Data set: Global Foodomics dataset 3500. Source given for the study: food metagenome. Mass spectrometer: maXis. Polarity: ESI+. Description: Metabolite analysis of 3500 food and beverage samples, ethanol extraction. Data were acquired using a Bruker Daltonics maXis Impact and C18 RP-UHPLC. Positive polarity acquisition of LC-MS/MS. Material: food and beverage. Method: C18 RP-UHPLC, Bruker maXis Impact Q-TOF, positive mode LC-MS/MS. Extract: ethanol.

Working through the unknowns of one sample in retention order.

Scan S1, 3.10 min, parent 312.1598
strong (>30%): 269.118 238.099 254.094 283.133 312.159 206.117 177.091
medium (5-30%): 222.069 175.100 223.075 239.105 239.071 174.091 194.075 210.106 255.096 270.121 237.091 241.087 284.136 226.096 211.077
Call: Tentatively Pronuciferine, COc1cc2c3c(c1OC)C1(C=CC(=O)C=C1)CC3N(C)CC2 (C19H21NO3, [M+H]+).

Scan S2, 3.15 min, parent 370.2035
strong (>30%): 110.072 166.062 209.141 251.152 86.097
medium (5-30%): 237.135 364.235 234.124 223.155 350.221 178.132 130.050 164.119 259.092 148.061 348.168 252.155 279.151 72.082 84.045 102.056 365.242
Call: Small ions: 164.119 C9H14N3+, 130.050 C5H8NO3+, 102.056 C4H8NO2+, 86.097 C5H12N+, 84.045 C4H6NO+.

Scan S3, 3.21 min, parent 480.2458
strong (>30%): 191.118 [C11H15N2O+] 120.082 [C8H10N+] 276.134 [C14H18N3O3+] 219.114 [C12H15N2O2+] 129.103 [C6H13N2O+]
medium (5-30%): 157.097 [C7H13N2O2+] 277.137 192.119 220.117 205.101 [C16H13+] 244.127 [C5H18N5O6+] 347.208 121.087 419.196 177.104 [C10H13N2O+] 375.205 245.166 [C15H21N2O+] 72.083 339.082
weak (<5%): 130.108 191.081 304.170
Call: Tentative composition C22H34N5O7+. Likely class: Polypeptides.

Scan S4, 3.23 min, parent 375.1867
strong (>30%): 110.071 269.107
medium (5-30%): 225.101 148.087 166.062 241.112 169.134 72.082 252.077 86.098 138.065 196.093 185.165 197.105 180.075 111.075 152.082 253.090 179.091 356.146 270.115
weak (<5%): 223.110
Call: Small ions: 152.082 C7H10N3O+, 148.087 C8H10N3+, 110.071 C5H8N3+.

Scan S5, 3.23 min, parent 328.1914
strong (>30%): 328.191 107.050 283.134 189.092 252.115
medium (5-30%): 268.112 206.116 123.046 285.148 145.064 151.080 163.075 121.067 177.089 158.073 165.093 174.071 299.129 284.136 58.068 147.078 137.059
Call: Mass differences fit C2H7N to 283.134. Small ions: 107.050 C7H7O+.

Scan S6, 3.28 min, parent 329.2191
strong (>30%): 143.119 [C7H15N2O+] 86.097 [C5H12N+] 183.113 [C9H15N2O2+] 200.140 [C9H18N3O2+] 130.085 147.114 [C6H15N2O2+] 182.130 [C9H16N3O+]
medium (5-30%): 138.091 [C8H12NO+] 129.102 [C6H13N2O+] 213.123 253.169 [C14H23NO3+•] 155.118 [C8H15N2O+] 260.198 [C12H26N3O3+] 210.124 [C10H16N3O2+] 84.080 84.044 [C4H6NO+] 228.134 185.166 [C10H21N2O+] 101.069 201.143 144.123 242.150 [C11H20N3O3+]
Call: Tentative composition C15H29N4O4+.

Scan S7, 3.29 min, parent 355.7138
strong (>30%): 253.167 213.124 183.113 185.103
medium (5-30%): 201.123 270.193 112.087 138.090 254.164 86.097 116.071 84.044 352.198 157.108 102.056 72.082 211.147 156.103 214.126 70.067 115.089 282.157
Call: Small ions: 116.071 C5H10NO2+, 112.087 C5H10N3+, 86.097 C5H12N+, 84.044 C4H6NO+.

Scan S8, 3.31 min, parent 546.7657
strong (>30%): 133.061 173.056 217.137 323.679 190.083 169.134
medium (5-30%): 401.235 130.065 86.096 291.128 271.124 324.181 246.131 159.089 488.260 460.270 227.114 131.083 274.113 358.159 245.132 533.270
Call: Small ions: 173.056 C6H9N2O4+, 169.134 C9H17N2O+, 130.065 C9H8N+.

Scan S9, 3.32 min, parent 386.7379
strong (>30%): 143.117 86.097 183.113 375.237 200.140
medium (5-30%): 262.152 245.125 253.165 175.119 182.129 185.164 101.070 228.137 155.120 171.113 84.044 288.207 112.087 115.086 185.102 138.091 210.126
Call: Small ions: 112.087 C5H10N3+, 86.097 C5H12N+, 84.044 C4H6NO+.

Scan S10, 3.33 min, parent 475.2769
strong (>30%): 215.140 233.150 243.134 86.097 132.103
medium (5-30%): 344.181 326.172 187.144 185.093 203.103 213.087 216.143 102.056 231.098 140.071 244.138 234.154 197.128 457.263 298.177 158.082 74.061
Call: Small ions: 158.082 C7H12NO3+, 140.071 C7H10NO2+, 132.103 C6H14NO2+, 102.056 C4H8NO2+, 86.097 C5H12N+, 74.061 C3H8NO+.

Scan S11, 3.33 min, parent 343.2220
strong (>30%): 143.118 [C7H15N2O+] 86.097 [C5H12N+] 175.119 183.114 [C9H15N2O2+] 200.139 288.204
medium (5-30%): 271.177 185.165 [C10H21N2O+] 84.044 [C4H6NO+] 158.093 182.130 138.090 155.117 101.072 [C4H9N2O+] 156.114 228.136 116.072 210.124 130.097 201.145 115.088 [C5H11N2O+] 112.088
Call: Tentative composition C17H31N2O5+. A better scan would help confirm this.

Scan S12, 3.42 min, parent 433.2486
strong (>30%): 185.166 [C10H21N2O+] 229.118 [C10H17N2O4+] 150.059 [C5H12NO2S+] 201.125 [C9H17N2O3+] 86.097 [C5H12N+] 159.076 [C6H11N2O3+] 132.102 [C6H14NO2+] 187.071 [C7H11N2O4+]
medium (5-30%): 221.096 203.139 [C9H19N2O3+] 213.162 183.115 300.155 [C17H22N3S+] 157.134 [C8H17N2O+] 151.061 186.168 254.147 171.114 [C8H15N2O2+] 175.090 [C7H15N2OS+] 143.120 202.127 173.093 [C7H13N2O3+]
Call: Tentative composition C19H37N4O5S+.
Chance of each structure for C19H36N4O5S [M+H]+: CSCCC(NC(=O)C(C)NC(=O)C(NC(=O)C(N)CC(C)C)C(C)C)C(=O)O (in silico) 4% | CCC(C)C(NC(=O)C(N)C(C)C)C(=O)NC(C)C(=O)NC(CCSC)C(=O)O (in silico) 3% | CCC(C)C(N)C(=O)NC(C(=O)NC(C)C(=O)NC(CCSC)C(=O)O)C(C)C (in silico) 3% | none of these 90%

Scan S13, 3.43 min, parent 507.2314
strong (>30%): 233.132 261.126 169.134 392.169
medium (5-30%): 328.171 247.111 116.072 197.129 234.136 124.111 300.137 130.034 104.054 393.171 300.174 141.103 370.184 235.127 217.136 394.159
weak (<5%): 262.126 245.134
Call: Small ions: 169.134 C9H17N2O+, 141.103 C7H13N2O+, 116.072 C5H10NO2+.

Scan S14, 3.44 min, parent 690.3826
strong (>30%): 244.130 [C10H18N3O4+] 284.198 [C14H26N3O3+] 213.160 [C11H21N2O2+]
medium (5-30%): 185.165 [C10H21N2O+] 407.193 [C19H27N4O6+] 169.097 [C8H13N2O2+] 245.134 419.266 447.260 136.076 [C8H10NO+] 285.200 214.163 690.381 [C33H52N7O9+ (precursor)] 141.103 [C7H13N2O+] 207.113 [C11H15N2O2+]
weak (<5%): 261.123 408.196 420.271 332.163 186.168 478.231 235.109
Call: Tentative composition C33H52N7O9+.

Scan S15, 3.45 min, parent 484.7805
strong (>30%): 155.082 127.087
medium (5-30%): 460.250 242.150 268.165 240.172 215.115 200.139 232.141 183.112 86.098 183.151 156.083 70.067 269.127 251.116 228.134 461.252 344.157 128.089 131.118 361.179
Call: Small ions: 131.118 C6H15N2O+, 127.087 C6H11N2O+.

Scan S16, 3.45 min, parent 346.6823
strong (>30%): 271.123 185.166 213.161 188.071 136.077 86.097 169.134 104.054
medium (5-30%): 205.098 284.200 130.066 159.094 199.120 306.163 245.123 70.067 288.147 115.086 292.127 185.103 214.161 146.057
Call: Small ions: 136.077 C8H10NO+, 130.066 C9H8N+, 115.086 C5H11N2O+, 86.097 C5H12N+.

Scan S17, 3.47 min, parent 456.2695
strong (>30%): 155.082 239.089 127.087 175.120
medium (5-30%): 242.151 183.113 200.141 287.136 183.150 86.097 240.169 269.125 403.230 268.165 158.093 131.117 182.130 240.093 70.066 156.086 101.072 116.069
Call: Small ions: 158.093 C6H12N3O2+, 155.082 C7H11N2O2+, 127.087 C6H11N2O+, 101.072 C4H9N2O+, 86.097 C5H12N+.

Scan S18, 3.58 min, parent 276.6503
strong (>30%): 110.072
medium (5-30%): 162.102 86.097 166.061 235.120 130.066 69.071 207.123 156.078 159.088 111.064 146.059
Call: No confident match or formula.

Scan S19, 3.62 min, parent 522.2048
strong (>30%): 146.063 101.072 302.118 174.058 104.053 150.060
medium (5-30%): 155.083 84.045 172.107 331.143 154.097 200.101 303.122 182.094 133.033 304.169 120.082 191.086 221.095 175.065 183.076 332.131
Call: Small ions: 154.097 C7H12N3O+, 120.082 C8H10N+, 101.072 C4H9N2O+, 84.045 C4H6NO+.

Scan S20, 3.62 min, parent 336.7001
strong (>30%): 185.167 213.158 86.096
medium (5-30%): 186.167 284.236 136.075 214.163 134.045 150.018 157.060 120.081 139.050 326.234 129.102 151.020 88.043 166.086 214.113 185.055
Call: Small ions: 120.081 C8H10N+, 86.096 C5H12N+.

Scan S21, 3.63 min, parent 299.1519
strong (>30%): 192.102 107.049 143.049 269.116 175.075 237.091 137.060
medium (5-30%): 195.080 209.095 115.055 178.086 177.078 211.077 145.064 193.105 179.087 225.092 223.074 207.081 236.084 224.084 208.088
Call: Mass differences fit C3H9NO2 to 208.088. Small ions: 115.055 C9H7+, 107.049 C7H7O+. Candidate ion formulas, none certain: C16H19N4O2+ (92% of fragment height).

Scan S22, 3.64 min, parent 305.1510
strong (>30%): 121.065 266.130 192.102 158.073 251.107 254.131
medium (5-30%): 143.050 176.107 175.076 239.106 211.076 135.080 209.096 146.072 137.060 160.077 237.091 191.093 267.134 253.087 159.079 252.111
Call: No confident match or formula.
